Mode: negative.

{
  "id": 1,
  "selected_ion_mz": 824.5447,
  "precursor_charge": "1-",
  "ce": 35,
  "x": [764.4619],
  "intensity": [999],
  "assignment": ["C42H69O10P-•"]
}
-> A weak lead: PE 38:5, C43H76NO8P, [M+CH3COO]-. This scan alone may not settle the call. Estimated probability 0.66. Eluted at 86.0 min.

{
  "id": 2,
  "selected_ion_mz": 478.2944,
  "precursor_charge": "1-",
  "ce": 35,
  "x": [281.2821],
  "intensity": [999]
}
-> Tentative composition C23H45NO7P-. This scan alone may not settle the call. Eluted at 86.1 min.

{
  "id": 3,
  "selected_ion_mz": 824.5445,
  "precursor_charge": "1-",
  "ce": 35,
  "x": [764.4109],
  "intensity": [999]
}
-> Tentative composition C45H79NO10P-. Some main peaks are unassigned, so the spectrum may be mixed. Eluted at 86.4 min.

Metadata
Listed for the study as a whole: Petroselinum crispum, blank sample
Acquired on: LTQ-FT (Thermo Fisher Scientific)
Run details: cultivar: Paramount; organism: Petroselinum crispum; tissue: shoot
Study: LC-MS analysis of parsley
Repository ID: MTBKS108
